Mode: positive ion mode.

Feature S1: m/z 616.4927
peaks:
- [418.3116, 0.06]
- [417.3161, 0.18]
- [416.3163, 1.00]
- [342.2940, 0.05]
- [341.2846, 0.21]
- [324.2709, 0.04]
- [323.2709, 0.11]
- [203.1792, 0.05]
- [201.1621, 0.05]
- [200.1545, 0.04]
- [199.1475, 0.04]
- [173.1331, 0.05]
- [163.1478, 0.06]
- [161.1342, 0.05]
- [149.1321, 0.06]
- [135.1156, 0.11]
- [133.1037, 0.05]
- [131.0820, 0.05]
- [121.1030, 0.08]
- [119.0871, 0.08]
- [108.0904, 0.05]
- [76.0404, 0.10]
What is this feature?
Best ion formula, uncertain: C38H66NO5+. Estimated probability 0.58. It comes off at 8.1 min.
Peaks: 76.0404 = C2H6NO2+; 149.1321 = C11H17+; 173.1331 = C13H17+; 341.2846 = C24H37O+; 416.3163 = C26H42NO3+
Chance of each structure for C38H65NO5 [M+H]+: CCCCCCCCCCCC(=O)OC1CCC2(C)C(CCC3C2CCC2(C)C(C(C)CCC(=O)NCC(=O)O)CCC32)C1: 38%; something else: 62%

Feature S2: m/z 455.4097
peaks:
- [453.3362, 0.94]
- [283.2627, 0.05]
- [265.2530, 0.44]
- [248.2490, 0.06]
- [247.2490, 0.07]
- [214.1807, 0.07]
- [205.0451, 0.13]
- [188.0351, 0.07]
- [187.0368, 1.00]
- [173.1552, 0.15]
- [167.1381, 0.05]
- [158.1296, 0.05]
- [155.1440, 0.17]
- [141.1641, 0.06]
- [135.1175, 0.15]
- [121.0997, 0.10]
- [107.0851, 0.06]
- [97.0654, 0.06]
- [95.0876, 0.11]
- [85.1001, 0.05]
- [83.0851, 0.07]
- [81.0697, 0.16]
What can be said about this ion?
Ion C28H55O4+, likely [M+H]+ of C28H54O4; structure open. Much of the strong signal is not assigned to this ion. It comes off at 8.2 min.

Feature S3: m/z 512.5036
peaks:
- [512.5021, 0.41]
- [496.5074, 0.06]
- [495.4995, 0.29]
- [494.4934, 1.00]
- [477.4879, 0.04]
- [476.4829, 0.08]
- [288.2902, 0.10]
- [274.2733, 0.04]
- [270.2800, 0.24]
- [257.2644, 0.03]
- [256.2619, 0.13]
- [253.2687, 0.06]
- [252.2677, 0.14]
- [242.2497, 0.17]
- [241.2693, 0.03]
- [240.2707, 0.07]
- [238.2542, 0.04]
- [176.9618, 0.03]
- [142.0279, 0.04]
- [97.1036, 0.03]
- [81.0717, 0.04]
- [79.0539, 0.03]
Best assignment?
Ion formula C32H66NO3+; adduct and structure open. It comes off at 8.2 min.

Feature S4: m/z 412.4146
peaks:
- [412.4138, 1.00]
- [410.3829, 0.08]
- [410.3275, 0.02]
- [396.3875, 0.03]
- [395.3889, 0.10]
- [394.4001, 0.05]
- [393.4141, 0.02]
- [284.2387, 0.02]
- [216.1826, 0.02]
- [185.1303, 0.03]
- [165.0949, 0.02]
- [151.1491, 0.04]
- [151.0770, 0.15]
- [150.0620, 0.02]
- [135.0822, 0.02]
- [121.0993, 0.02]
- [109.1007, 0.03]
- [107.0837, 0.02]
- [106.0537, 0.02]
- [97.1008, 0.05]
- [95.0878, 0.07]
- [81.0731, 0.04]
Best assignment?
Precursor loses NH3 to 395.3889. Low-mass fragments fit 151.1491 C11H19+. It comes off at 8.3 min.

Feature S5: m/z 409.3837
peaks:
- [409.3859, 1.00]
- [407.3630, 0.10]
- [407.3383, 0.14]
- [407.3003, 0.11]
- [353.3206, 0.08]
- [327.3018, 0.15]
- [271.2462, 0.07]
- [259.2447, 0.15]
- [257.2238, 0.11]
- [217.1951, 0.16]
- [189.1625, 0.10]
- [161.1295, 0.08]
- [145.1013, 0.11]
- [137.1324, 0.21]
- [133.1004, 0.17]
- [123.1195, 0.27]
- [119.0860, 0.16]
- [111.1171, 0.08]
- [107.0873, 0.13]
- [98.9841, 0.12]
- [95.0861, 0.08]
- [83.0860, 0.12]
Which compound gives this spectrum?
Best ion formula, uncertain: C30H49+. It comes off at 8.3 min.

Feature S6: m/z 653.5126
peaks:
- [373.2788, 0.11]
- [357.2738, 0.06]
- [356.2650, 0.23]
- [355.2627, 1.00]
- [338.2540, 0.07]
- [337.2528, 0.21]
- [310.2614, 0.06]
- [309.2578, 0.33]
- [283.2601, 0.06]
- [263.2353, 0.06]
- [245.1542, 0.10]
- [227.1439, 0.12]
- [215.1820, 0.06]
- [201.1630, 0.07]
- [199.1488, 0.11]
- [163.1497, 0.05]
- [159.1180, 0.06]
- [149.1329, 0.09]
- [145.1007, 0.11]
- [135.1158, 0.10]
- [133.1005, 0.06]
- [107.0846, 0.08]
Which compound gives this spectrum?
Best ion formula, uncertain: C42H69O5+. A better scan would help confirm this. It comes off at 8.3 min.

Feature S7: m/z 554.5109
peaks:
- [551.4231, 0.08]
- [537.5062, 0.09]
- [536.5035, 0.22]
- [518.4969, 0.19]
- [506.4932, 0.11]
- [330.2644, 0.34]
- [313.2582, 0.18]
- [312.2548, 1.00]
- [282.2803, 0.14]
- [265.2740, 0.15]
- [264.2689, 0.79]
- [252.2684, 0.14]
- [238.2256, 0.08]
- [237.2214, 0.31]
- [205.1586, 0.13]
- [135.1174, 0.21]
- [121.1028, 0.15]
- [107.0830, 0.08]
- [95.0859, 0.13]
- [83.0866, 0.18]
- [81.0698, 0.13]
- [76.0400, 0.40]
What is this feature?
Low-mass fragments fit 135.1174 C10H15+, 95.0859 C7H11+, 81.0698 C6H9+, 76.0400 C2H6NO2+. It comes off at 8.4 min.

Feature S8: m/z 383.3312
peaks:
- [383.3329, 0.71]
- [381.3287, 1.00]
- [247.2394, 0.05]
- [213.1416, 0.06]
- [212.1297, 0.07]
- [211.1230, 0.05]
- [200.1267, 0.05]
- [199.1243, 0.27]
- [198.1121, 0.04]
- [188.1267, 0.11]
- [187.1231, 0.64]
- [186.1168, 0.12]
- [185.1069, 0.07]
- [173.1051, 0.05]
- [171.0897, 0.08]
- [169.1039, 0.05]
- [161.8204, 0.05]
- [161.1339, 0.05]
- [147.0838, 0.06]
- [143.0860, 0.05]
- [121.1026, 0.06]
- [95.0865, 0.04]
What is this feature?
Best ion formula, uncertain: C27H43O+. A better scan would help confirm this. Much of the strong signal is not assigned to this ion. It comes off at 8.4 min.

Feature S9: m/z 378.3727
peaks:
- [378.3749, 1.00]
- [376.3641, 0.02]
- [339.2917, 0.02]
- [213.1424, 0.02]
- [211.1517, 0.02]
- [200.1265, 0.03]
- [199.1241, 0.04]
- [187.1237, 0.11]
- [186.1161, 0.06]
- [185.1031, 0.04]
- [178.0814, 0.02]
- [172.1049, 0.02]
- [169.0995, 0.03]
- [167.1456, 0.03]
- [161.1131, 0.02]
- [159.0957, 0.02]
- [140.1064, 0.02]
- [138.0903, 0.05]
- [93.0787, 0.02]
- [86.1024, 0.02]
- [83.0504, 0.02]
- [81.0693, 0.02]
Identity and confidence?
No confident match or formula. It comes off at 8.4 min.

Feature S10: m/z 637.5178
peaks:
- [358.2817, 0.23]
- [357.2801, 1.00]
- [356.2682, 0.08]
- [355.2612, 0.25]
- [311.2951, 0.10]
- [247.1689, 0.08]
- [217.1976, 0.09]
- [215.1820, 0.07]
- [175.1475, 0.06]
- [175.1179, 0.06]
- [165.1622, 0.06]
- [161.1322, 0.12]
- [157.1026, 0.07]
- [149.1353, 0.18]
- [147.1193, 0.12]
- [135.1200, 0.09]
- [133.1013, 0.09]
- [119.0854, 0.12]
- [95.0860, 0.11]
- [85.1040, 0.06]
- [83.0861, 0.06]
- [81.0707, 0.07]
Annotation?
Best ion formula, uncertain: C42H69O4+. A better scan would help confirm this. Estimated probability 0.71. It comes off at 8.5 min.
Peaks: 81.0707 = C6H9+; 83.0861 = C6H11+; 95.0860 = C7H11+; 119.0854 = C9H11+; 133.1013 = C10H13+; 157.1026 = C12H13+; 161.1322 = C12H17+; 311.2951 = C20H39O2+; 357.2801 = C24H37O2+

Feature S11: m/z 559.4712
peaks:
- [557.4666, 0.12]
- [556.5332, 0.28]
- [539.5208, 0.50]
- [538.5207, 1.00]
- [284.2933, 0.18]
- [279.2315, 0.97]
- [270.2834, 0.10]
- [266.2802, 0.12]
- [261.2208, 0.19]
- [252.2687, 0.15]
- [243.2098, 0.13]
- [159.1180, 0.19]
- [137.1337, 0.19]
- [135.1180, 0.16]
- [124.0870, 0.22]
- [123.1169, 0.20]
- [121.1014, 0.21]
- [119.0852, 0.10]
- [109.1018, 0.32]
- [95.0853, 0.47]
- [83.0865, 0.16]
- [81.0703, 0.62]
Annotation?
Best ion formula, uncertain: C34H64NaO4+. Another ion of the same compound would help confirm this. Estimated probability 0.72. It comes off at 8.5 min.
Peaks: 81.0703 = C6H9+; 83.0865 = C6H11+; 95.0853 = C7H11+; 109.1018 = C8H13+; 119.0852 = C9H11+; 121.1014 = C9H13+; 123.1169 = C9H15+; 135.1180 = C10H15+; 137.1337 = C10H17+; 159.1180 = C12H15+; 261.2208 = C16H30NaO+; 279.2315 = C16H32NaO2+

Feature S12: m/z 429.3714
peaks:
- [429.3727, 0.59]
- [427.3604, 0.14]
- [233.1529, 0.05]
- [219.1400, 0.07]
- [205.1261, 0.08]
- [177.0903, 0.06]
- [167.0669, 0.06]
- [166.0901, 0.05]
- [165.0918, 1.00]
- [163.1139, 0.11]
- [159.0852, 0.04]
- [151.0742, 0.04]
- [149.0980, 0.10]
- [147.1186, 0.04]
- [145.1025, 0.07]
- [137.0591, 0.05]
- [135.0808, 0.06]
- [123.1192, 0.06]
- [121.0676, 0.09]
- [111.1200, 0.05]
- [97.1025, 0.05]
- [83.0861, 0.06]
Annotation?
Best ion formula, uncertain: C29H49O2+. A better scan would help confirm this. Estimated probability 0.84. It comes off at 8.6 min.
Peaks: 83.0861 = C6H11+; 97.1025 = C7H13+; 135.0808 = C9H11O+; 145.1025 = C11H13+; 165.0918 = C10H13O2+; 429.3727 = precursor

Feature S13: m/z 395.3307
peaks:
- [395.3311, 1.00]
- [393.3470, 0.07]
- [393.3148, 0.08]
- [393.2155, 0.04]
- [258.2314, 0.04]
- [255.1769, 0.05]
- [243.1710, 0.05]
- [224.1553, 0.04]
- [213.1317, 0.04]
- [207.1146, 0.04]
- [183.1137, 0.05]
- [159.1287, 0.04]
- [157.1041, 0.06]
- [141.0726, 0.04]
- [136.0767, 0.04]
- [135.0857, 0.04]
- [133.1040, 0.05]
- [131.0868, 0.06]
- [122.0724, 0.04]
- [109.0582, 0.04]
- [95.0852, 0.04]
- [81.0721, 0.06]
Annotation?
Best ion formula, uncertain: C28H43O+. A better scan would help confirm this. It comes off at 8.6 min.

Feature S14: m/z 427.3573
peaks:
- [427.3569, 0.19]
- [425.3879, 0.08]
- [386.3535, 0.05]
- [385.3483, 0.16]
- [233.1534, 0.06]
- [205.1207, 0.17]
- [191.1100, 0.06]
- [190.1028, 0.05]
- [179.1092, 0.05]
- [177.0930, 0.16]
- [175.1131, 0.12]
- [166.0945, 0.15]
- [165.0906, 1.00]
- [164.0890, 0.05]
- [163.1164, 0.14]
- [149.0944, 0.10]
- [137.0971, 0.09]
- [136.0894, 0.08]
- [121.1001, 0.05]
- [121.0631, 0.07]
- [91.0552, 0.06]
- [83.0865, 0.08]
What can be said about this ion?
Best ion formula, uncertain: C29H47O2+. The call may need more than this one scan. It comes off at 8.6 min.

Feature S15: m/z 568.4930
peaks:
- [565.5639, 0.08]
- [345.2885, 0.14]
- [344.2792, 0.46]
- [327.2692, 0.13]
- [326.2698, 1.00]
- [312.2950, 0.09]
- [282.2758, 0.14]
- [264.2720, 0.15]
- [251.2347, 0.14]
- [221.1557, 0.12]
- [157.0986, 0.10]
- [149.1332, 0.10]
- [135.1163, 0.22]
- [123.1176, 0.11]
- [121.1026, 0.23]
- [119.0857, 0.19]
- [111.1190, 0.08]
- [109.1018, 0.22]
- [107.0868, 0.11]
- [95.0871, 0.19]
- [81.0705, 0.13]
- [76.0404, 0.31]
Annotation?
Ion C34H66NO5+, likely [M+H]+ of C34H65NO5; structure open. Class: Carboxylic acids and derivatives. A better scan would help confirm this. Estimated probability 0.90. It comes off at 8.6 min.
Peaks: 76.0404 = C2H6NO2+; 81.0705 = C6H9+; 107.0868 = C8H11+; 109.1018 = C8H13+; 119.0857 = C9H11+; 121.1026 = C9H13+; 123.1176 = C9H15+; 149.1332 = C11H17+; 326.2698 = C19H36NO3+
Chance of each structure for C34H65NO5 [M+H]+: CC(C)CCCCCCCCCCCC(=O)OC(CCCCCCCCCCCC(C)C)CC(=O)NCC(=O)O: 46%; CCCCCCCCCCCCCCC(CC(=O)NCC(=O)O)OC(=O)CCCCCCCCCCCC(C)C: 4%; something else: 50%

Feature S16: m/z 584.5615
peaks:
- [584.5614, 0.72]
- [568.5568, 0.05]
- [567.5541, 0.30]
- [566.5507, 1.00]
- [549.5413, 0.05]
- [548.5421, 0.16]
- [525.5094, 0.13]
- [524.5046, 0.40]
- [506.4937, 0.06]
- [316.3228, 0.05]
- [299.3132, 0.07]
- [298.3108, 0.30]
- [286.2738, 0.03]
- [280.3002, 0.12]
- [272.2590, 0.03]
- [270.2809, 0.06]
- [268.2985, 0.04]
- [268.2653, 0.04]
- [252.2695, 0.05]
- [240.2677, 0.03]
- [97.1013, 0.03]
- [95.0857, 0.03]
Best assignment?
Ion formula C36H74NO4+; adduct and structure open. It comes off at 8.7 min.

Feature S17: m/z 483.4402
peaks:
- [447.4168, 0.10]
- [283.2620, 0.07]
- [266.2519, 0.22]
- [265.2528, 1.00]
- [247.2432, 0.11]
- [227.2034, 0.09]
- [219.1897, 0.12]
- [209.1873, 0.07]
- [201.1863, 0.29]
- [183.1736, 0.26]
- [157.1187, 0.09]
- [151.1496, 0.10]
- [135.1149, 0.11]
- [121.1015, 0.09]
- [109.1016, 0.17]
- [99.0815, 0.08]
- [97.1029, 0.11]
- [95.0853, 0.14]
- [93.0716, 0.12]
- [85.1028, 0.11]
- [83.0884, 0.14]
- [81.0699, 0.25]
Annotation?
[M+H]+ of C30H58O4; a weak lead is 12-dodecanoyloxyoctadecanoic acid, CCCCCCCCCCCC(=O)OC(CCCCCC)CCCCCCCCCCC(=O)O or something close to it. Class: Fatty Acyls. Estimated probability 0.51. It comes off at 8.7 min.
Peaks: 81.0699 = C6H9+; 95.0853 = C7H11+; 99.0815 = C6H11O+; 109.1016 = C8H13+; 121.1015 = C9H13+; 151.1496 = C11H19+; 201.1863 = C12H25O2+; 247.2432 = C18H31+; 265.2528 = C18H33O+
Chance of each structure for C30H58O4 [M+H]+: FAHFA 30:0, CCCCCCCCCCCC(=O)OC(CCCCCCCCC)CCCCCCCC(=O)O: 10%; 12-dodecanoyloxyoctadecanoic acid, CCCCCCCCCCCC(=O)OC(CCCCCC)CCCCCCCCCCC(=O)O: 10%; 10-dodecanoyloxyoctadecanoic acid, CCCCCCCCCCCC(=O)OC(CCCCCCCC)CCCCCCCCC(=O)O: 4%; something else: 76%

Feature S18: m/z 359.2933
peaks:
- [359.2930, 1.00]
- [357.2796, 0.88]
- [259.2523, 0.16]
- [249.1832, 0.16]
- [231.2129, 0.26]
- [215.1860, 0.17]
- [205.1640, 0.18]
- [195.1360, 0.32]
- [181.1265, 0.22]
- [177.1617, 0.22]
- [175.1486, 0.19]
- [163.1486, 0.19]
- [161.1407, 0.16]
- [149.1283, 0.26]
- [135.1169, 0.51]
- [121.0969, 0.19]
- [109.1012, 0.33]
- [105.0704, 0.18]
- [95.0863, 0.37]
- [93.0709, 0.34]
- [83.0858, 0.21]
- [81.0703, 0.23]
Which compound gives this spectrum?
Low-mass fragments fit 163.1486 C12H19+, 135.1169 C10H15+, 109.1012 C8H13+, 105.0704 C8H9+, 95.0863 C7H11+, 83.0858 C6H11+, 81.0703 C6H9+. It comes off at 8.7 min.

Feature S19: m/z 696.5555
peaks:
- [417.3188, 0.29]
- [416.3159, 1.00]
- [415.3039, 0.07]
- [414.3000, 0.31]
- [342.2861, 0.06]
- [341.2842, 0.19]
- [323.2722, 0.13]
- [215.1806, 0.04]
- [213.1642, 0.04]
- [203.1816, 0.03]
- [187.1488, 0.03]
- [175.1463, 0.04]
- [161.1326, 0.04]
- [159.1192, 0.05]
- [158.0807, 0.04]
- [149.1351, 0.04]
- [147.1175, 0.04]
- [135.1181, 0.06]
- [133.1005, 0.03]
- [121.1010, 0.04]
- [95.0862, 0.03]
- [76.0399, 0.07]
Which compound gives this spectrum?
Ion formula C44H74NO5+; adduct and structure open. It comes off at 8.7 min.

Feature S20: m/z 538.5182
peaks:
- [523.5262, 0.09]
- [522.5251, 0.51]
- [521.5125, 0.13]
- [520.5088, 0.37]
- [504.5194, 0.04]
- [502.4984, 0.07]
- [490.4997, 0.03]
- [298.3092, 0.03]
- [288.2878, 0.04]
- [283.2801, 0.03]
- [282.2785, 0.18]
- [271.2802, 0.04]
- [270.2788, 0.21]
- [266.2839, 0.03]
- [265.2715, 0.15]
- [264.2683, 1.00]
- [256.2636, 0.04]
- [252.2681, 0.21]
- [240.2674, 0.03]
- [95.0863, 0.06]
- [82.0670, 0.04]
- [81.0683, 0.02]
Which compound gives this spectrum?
Ion formula C34H68NO3+; adduct and structure open. A better scan would help confirm this. It comes off at 8.8 min.

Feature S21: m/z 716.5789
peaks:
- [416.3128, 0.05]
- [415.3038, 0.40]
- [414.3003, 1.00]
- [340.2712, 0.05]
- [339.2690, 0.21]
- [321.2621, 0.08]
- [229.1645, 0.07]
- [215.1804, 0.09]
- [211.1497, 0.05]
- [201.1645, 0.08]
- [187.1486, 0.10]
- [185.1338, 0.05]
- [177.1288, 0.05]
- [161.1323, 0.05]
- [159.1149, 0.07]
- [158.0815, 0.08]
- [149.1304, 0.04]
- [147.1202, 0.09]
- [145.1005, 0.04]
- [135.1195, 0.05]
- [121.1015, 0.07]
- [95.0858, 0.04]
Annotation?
Low-mass fragments fit 158.0815 C7H12NO3+, 121.1015 C9H13+. It comes off at 9.0 min.

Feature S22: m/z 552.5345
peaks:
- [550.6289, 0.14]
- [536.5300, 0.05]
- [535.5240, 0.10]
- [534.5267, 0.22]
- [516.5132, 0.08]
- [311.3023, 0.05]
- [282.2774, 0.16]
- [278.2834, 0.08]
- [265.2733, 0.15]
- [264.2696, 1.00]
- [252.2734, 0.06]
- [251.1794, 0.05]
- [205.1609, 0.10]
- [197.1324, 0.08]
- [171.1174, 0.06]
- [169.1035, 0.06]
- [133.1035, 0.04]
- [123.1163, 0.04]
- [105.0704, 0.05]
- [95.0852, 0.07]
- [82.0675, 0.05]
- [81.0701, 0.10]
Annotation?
Ion C35H70NO3+, likely [M+H]+ of C35H69NO3; structure open. Estimated probability 0.91. It comes off at 9.0 min.
Peaks: 81.0701 = C6H9+; 95.0852 = C7H11+; 105.0704 = C8H9+; 171.1174 = C13H15+; 264.2696 = C18H34N+; 534.5267 = C35H68NO2+

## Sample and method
Organism or sample type: Homo sapiens
MS platform: maXis
Preparation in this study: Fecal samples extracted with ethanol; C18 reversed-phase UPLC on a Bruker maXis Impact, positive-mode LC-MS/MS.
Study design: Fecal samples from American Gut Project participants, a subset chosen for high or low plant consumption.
Material: feces
Extract: ethanol
Method: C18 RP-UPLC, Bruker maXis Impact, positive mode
Data set: AGP high/low plant consumption subset
